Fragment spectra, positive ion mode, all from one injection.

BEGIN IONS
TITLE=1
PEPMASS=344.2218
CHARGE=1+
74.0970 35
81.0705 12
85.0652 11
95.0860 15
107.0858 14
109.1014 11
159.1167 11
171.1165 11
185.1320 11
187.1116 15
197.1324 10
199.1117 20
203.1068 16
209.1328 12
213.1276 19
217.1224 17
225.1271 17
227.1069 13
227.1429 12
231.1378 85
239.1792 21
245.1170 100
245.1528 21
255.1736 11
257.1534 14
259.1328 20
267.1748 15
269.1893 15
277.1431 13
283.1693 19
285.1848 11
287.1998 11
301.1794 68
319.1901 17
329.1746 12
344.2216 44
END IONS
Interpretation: Tentative composition C21H30NO3+. Possibly formed in the source. tR 4.4 min.
Annotated peaks: 74.0970 = C4H12N+; 81.0705 = C6H9+; 85.0652 = C5H9O+; 95.0860 = C7H11+; 107.0858 = C8H11+; 109.1014 = C8H13+; 171.1165 = C13H15+ (C8H15NO3 lost); 185.1320 = C14H17+ (C7H13NO3 lost); 187.1116 = C13H15O+ (C8H15NO2 lost); 197.1324 = C15H17+ (C6H13NO3 lost); 199.1117 = C14H15O+ (C7H15NO2 lost); 203.1068 = C13H15O2+ (C8H15NO lost); 209.1328 = C16H17+ (C5H13NO3 lost); 213.1276 = C15H17O+ (C6H13NO2 lost); 217.1224 = C14H17O2+ (C7H13NO lost); 225.1271 = C16H17O+ (C5H13NO2 lost); 227.1069 = C15H15O2+ (C6H15NO lost); 227.1429 = C16H19O+ (C5H11NO2 lost); 231.1378 = C15H19O2+ (C6H11NO lost); 239.1792 = C18H23+ (C3H7NO3 lost); 245.1170 = C15H17O3+ (C6H13N lost); 257.1534 = C17H21O2+ (C4H9NO lost); 259.1328 = C16H19O3+ (C5H11N lost); 267.1748 = C19H23O+ (C2H7NO2 lost); 283.1693 = C19H23O2+ (C2H7NO lost); 285.1848 = C19H25O2+ (C2H5NO lost); 301.1794 = C19H25O3+ (C2H5N lost); 344.2216 = precursor

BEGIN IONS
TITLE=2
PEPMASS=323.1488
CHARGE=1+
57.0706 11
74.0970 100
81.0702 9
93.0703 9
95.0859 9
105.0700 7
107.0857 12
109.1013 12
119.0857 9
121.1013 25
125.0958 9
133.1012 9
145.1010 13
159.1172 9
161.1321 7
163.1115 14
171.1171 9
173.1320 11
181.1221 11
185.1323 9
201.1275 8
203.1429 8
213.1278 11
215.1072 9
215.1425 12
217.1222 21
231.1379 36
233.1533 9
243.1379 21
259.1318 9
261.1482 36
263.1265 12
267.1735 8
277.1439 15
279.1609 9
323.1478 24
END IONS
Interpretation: C17H23O6+; most likely C17H22O6 as [M+H]+. No structure assigned. tR 4.3 min.
Annotated peaks: 57.0706 = C4H9+; 81.0702 = C6H9+; 93.0703 = C7H9+; 95.0859 = C7H11+; 105.0700 = C8H9+; 107.0857 = C8H11+; 109.1013 = C8H13+; 119.0857 = C9H11+; 125.0958 = C8H13O+ (C9H10O5 lost); 161.1321 = C12H17+ (C5H6O6 lost); 163.1115 = C11H15O+ (C6H8O5 lost); 171.1171 = C13H15+ (C4H8O6 lost); 181.1221 = C11H17O2+ (C6H6O4 lost); 185.1323 = C14H17+ (C3H6O6 lost); 201.1275 = C14H17O+ (C3H6O5 lost); 203.1429 = C14H19O+ (C3H4O5 lost); 213.1278 = C15H17O+ (C2H6O5 lost); 215.1072 = C14H15O2+ (C3H8O4 lost); 215.1425 = C15H19O+ (C2H4O5 lost); 217.1222 = C14H17O2+ (C3H6O4 lost); 231.1379 = C15H19O2+ (C2H4O4 lost); 233.1533 = C15H21O2+ (C2H2O4 lost); 243.1379 = C16H19O2+ (CH4O4 lost); 261.1482 = C16H21O3+ (CH2O3 lost); 277.1439 = C16H21O4+ (CH2O2 lost); 323.1478 = precursor
Structure candidates for C17H22O6 [M+H]+, most likely first: CC(C)(C)C12CC3OC(=O)C4(CCCC34C13COC(=O)C3O)O2: 0.07; CC1CCC23C4C(=O)OC2(OC2OC(=O)C4C2(C)C3(C)C)C1O: 0.03; other: 0.90

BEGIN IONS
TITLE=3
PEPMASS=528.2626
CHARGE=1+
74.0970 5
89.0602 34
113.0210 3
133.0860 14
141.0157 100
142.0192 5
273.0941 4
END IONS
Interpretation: Fragments with one fitting formula: 89.0602 C4H9O2+. Possible markers: 89.0602 (polyethylene glycol unit). Formula: undetermined. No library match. tR 4.5 min.

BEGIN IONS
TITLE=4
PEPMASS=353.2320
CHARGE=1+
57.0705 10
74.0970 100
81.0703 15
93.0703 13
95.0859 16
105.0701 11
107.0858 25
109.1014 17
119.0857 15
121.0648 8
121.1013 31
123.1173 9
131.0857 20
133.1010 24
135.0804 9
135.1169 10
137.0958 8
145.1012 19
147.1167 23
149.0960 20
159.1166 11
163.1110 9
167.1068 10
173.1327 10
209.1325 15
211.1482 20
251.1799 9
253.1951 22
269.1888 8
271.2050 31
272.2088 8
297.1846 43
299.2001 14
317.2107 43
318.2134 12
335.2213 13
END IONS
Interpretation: C20H33O5+; most likely C20H32O5 as [M+H]+. No structure assigned. tR 4.5 min.
Annotated peaks: 57.0705 = C4H9+; 81.0703 = C6H9+; 93.0703 = C7H9+; 95.0859 = C7H11+; 105.0701 = C8H9+; 107.0858 = C8H11+; 109.1014 = C8H13+; 119.0857 = C9H11+; 121.0648 = C8H9O+; 135.0804 = C9H11O+; 137.0958 = C9H13O+; 163.1110 = C11H15O+ (C9H18O4 lost); 167.1068 = C10H15O2+ (C10H18O3 lost); 251.1799 = C19H23+ (CH10O5 lost); 253.1951 = C19H25+ (CH8O5 lost); 299.2001 = C20H27O2+ (3 H2O lost); 317.2107 = C20H29O3+ (2 H2O lost); 335.2213 = C20H31O4+ (H2O lost)

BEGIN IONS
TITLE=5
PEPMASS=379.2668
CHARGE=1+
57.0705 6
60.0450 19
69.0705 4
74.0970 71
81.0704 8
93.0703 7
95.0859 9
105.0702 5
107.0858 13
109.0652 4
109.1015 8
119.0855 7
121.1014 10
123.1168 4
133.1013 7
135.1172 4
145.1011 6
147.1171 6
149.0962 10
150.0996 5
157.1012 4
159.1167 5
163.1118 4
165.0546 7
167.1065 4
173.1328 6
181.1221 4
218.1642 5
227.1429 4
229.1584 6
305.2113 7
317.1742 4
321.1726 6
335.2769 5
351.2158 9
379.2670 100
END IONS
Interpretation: Tentative composition C22H36NO4+. What was isolated is the M+1 isotope of that ion. tR 4.5 min.

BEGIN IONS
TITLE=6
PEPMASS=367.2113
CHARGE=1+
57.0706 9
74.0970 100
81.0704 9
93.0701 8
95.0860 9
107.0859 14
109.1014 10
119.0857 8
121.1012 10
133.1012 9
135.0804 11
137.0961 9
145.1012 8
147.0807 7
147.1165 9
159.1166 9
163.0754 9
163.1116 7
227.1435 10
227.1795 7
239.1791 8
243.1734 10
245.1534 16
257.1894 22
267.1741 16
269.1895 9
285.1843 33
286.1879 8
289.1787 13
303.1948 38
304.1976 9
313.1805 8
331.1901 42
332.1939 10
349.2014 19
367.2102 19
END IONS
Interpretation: C20H31O6+; most likely C20H30O6 as [M+H]+. No structure assigned. tR 4.3 min.

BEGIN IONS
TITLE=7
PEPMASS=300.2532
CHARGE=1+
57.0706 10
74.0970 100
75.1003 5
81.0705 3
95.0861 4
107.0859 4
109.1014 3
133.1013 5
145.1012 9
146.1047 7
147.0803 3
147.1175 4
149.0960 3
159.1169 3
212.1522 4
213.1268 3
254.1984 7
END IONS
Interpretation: Tentative composition C17H34NO3+. tR 4.4 min.
Annotated peaks: 57.0706 = C4H9+; 107.0859 = C8H11+ (C9H23NO3 lost)

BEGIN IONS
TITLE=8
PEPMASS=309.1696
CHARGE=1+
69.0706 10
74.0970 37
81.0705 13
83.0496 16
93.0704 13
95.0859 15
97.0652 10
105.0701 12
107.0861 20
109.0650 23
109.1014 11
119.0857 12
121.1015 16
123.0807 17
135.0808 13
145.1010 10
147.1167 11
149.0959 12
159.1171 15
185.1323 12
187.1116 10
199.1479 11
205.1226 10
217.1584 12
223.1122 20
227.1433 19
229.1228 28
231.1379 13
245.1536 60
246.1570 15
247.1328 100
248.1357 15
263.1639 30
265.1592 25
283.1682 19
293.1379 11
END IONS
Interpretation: C17H25O5+; most likely C17H24O5 as [M+H]+. No structure assigned. tR 4.4 min.
Annotated peaks: 69.0706 = C5H9+; 81.0705 = C6H9+; 83.0496 = C5H7O+; 93.0704 = C7H9+; 95.0859 = C7H11+; 97.0652 = C6H9O+; 105.0701 = C8H9+; 107.0861 = C8H11+; 109.0650 = C7H9O+; 109.1014 = C8H13+; 119.0857 = C9H11+ (C8H14O5 lost); 123.0807 = C8H11O+ (C9H14O4 lost); 135.0808 = C9H11O+ (C8H14O4 lost); 185.1323 = C14H17+ (C3H8O5 lost); 187.1116 = C13H15O+ (C4H10O4 lost); 199.1479 = C15H19+ (C2H6O5 lost); 205.1226 = C13H17O2+ (C4H8O3 lost); 217.1584 = C15H21O+ (C2H4O4 lost); 223.1122 = C16H15O+ (CH10O4 lost); 227.1433 = C16H19O+ (CH6O4 lost); 229.1228 = C15H17O2+ (C2H8O3 lost); 231.1379 = C15H19O2+ (C2H6O3 lost); 245.1536 = C16H21O2+ (CH2O2 + H2O lost); 247.1328 = C15H19O3+ (C2H6O2 lost); 263.1639 = C16H23O3+ (CH2O2 lost); 293.1379 = C16H21O5+ (CH4 lost)

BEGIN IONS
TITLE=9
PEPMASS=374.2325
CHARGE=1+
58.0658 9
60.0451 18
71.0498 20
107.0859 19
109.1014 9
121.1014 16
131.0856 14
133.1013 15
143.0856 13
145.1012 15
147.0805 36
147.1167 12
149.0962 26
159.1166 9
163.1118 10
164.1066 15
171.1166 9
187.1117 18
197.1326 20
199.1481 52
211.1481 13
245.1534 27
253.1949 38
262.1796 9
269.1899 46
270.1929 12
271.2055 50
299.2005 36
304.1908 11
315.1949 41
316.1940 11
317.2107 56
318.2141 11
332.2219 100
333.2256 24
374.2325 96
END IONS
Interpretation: C22H32NO4+; most likely C22H31NO4 as [M+H]+. No structure assigned. tR 4.4 min.
Annotated peaks: 58.0658 = C3H8N+; 60.0451 = C2H6NO+; 71.0498 = C4H7O+; 107.0859 = C8H11+; 109.1014 = C8H13+; 143.0856 = C11H11+; 147.0805 = C10H11O+; 163.1118 = C11H15O+; 164.1066 = C10H14NO+; 171.1166 = C13H15+; 187.1117 = C13H15O+ (C9H17NO3 lost); 197.1326 = C15H17+ (C7H15NO4 lost); 199.1481 = C15H19+ (C7H13NO4 lost); 211.1481 = C16H19+ (C6H13NO4 lost); 245.1534 = C16H21O2+ (C6H11NO2 lost); 253.1949 = C19H25+ (C3H7NO4 lost); 262.1796 = C16H24NO2+ (C6H8O2 lost); 269.1899 = C19H25O+ (C3H7NO3 lost); 271.2055 = C19H27O+ (C3H5NO3 lost); 299.2005 = C20H27O2+ (C2H5NO2 lost); 304.1908 = C18H26NO3+ (C4H6O lost); 317.2107 = C20H29O3+ (C2H3NO lost); 332.2219 = C20H30NO3+ (C2H2O lost); 374.2325 = precursor

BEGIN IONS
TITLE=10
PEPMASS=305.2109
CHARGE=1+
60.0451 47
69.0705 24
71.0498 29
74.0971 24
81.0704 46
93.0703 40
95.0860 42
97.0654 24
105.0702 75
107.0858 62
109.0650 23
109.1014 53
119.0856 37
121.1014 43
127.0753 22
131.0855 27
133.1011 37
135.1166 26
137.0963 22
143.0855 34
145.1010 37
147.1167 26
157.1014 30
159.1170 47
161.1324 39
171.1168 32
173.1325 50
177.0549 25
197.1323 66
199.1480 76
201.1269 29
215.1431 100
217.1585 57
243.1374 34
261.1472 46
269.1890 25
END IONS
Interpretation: C19H29O3+; most likely C19H28O3 as [M+H]+. No structure assigned. tR 4.5 min.
Annotated peaks: 69.0705 = C5H9+; 71.0498 = C4H7O+; 81.0704 = C6H9+; 93.0703 = C7H9+; 95.0860 = C7H11+; 97.0654 = C6H9O+; 105.0702 = C8H9+; 107.0858 = C8H11+ (C11H18O3 lost); 109.0650 = C7H9O+ (C12H20O2 lost); 109.1014 = C8H13+ (C11H16O3 lost); 119.0856 = C9H11+ (C10H18O3 lost); 127.0753 = C7H11O2+ (C12H18O lost); 137.0963 = C9H13O+ (C10H16O2 lost); 143.0855 = C11H11+ (C8H18O3 lost); 157.1014 = C12H13+ (C7H16O3 lost); 161.1324 = C12H17+ (C7H12O3 lost); 171.1168 = C13H15+ (C6H14O3 lost); 177.0549 = C10H9O3+ (C9H20 lost); 199.1480 = C15H19+ (C4H10O3 lost); 201.1269 = C14H17O+ (C5H12O2 lost); 215.1431 = C15H19O+ (C4H10O2 lost); 217.1585 = C15H21O+ (C4H8O2 lost); 243.1374 = C16H19O2+ (C3H10O lost)

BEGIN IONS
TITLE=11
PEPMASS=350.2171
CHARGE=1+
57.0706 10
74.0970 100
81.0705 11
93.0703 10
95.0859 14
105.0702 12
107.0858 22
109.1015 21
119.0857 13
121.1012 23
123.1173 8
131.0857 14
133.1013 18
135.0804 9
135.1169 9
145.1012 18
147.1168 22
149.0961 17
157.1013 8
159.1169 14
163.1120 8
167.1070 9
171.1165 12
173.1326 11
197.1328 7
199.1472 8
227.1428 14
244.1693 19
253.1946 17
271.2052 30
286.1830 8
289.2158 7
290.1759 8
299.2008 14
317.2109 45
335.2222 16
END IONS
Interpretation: Tentative composition C16H32NO7+. This scan alone may not settle the call. tR 4.5 min.
Annotated peaks: 57.0706 = C4H9+; 74.0970 = C4H12N+; 81.0705 = C6H9+; 93.0703 = C7H9+; 95.0859 = C7H11+; 105.0702 = C8H9+; 107.0858 = C8H11+; 109.1015 = C8H13+; 119.0857 = C9H11+; 135.0804 = C9H11O+; 157.1013 = C12H13+ (C4H19NO7 lost); 163.1120 = C11H15O+ (C5H17NO6 lost); 167.1070 = C10H15O2+ (C6H17NO5 lost); 171.1165 = C13H15+ (C3H17NO7 lost)

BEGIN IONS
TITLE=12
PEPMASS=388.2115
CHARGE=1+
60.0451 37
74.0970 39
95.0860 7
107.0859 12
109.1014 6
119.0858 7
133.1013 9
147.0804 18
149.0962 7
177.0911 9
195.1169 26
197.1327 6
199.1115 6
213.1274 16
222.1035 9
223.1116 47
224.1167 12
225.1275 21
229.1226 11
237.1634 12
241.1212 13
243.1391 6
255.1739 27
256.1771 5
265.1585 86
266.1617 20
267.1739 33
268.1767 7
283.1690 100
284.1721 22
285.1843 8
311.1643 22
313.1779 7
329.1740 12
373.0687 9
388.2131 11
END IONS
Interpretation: Tentative composition C22H30NO5+. tR 4.5 min.
Annotated peaks: 60.0451 = C2H6NO+; 74.0970 = C4H12N+; 95.0860 = C7H11+; 107.0859 = C8H11+; 109.1014 = C8H13+; 119.0858 = C9H11+; 147.0804 = C10H11O+; 177.0911 = C11H13O2+; 195.1169 = C15H15+ (C7H15NO5 lost); 197.1327 = C15H17+ (C7H13NO5 lost); 199.1115 = C14H15O+ (C8H15NO4 lost); 213.1274 = C15H17O+ (C7H13NO4 lost); 223.1116 = C16H15O+ (C6H15NO4 lost); 225.1275 = C16H17O+ (C6H13NO4 lost); 229.1226 = C15H17O2+ (C7H13NO3 lost); 237.1634 = C18H21+ (C4H9NO5 lost); 243.1391 = C16H19O2+ (C6H11NO3 lost); 255.1739 = C18H23O+ (C4H7NO4 lost); 265.1585 = C19H21O+ (C3H9NO4 lost); 267.1739 = C19H23O+ (C3H7NO4 lost); 283.1690 = C19H23O2+ (C3H7NO3 lost); 311.1643 = C20H23O3+ (C2H7NO2 lost); 388.2131 = precursor

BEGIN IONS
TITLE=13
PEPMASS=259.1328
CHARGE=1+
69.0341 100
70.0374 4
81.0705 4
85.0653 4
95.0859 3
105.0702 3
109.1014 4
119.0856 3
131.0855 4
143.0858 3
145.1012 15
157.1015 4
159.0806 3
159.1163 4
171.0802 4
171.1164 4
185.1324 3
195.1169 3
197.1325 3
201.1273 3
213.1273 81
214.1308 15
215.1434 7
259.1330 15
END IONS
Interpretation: C16H19O3+; most likely C16H18O3 as [M+H]+. No structure assigned. tR 4.4 min.
Annotated peaks: 69.0341 = C4H5O+ (C12H14O2 lost); 85.0653 = C5H9O+ (C11H10O2 lost); 157.1015 = C12H13+ (C4H6O3 lost); 171.0802 = C12H11O+ (C4H8O2 lost); 213.1273 = C15H17O+ (CH2O2 lost); 215.1434 = C15H19O+ (CO2 lost); 259.1330 = precursor

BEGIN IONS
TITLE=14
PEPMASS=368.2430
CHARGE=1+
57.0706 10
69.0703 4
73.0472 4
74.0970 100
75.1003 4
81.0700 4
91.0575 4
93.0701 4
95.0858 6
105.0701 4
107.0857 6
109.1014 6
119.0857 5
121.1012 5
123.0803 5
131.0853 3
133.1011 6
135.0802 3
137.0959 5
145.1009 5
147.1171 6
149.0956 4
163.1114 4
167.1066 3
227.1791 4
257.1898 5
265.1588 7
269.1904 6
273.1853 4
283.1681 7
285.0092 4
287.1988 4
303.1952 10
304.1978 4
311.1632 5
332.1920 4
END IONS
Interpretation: Tentative composition C20H34NO5+. tR 4.3 min.
Annotated peaks: 57.0706 = C4H9+; 74.0970 = C4H12N+; 81.0700 = C6H9+; 93.0701 = C7H9+; 95.0858 = C7H11+; 105.0701 = C8H9+; 107.0857 = C8H11+; 109.1014 = C8H13+; 119.0857 = C9H11+; 123.0803 = C8H11O+; 137.0959 = C9H13O+; 257.1898 = C18H25O+ (C2H9NO4 lost); 265.1588 = C19H21O+ (CH13NO4 lost); 269.1904 = C19H25O+ (CH9NO4 lost); 303.1952 = C19H27O3+ (CH7NO2 lost)
Structure candidates for C20H30O5 [M+NH4]+, most likely first: C=C1CCC2C(C)(CO)C(O)CCC2(C)C1CC(O)C1=CCOC1=O: 0.19; CC12CCC3C(C)(CO)C(O)CCC3(C)C1CC(C1=CCOC1=O)O2: 0.10; other: 0.71

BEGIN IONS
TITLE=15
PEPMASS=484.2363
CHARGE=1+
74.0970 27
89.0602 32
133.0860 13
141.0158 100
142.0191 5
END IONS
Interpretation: Fragments with one fitting formula: 89.0602 C4H9O2+. Possible markers: 89.0602 (polyethylene glycol unit). Formula: undetermined. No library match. tR 4.3 min.

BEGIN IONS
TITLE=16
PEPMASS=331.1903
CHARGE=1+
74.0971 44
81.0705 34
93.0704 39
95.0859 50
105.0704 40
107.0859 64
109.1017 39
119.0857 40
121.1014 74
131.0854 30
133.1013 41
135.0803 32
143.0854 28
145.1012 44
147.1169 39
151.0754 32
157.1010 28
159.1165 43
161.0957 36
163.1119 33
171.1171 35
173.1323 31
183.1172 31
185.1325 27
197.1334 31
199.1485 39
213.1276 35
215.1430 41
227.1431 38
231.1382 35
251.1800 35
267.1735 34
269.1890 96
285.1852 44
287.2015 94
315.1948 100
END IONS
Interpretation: Ion formula C20H27O4+; adduct and structure open. tR 4.4 min.
Annotated peaks: 81.0705 = C6H9+; 93.0704 = C7H9+; 95.0859 = C7H11+; 105.0704 = C8H9+; 107.0859 = C8H11+; 109.1017 = C8H13+; 119.0857 = C9H11+; 135.0803 = C9H11O+ (C11H16O3 lost); 143.0854 = C11H11+ (C9H16O4 lost); 151.0754 = C9H11O2+ (C11H16O2 lost); 157.1010 = C12H13+ (C8H14O4 lost); 161.0957 = C11H13O+ (C9H14O3 lost); 163.1119 = C11H15O+ (C9H12O3 lost); 171.1171 = C13H15+ (C7H12O4 lost); 183.1172 = C14H15+ (C6H12O4 lost); 185.1325 = C14H17+ (C6H10O4 lost); 197.1334 = C15H17+ (C5H10O4 lost); 199.1485 = C15H19+ (C5H8O4 lost); 213.1276 = C15H17O+ (C5H10O3 lost); 215.1430 = C15H19O+ (C5H8O3 lost); 227.1431 = C16H19O+ (C4H8O3 lost); 231.1382 = C15H19O2+ (C5H8O2 lost); 251.1800 = C19H23+ (CH4O4 lost); 285.1852 = C19H25O2+ (CH2O2 lost); 287.2015 = C19H27O2+ (CO2 lost)

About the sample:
Source given for the study: environmental samples
Acquired on: Q Exactive HF
Preparation in this study: Soil extracts analysed by LC-MS/MS on a Q Exactive HF in positive mode.
Setting: forest
Method: positive mode LC-MS/MS, Q Exactive HF
Material: forest soil
Dataset: Tuebingen Forest Soil Meta-Metabolome
Keywords: Soil, Meta-Metabolome
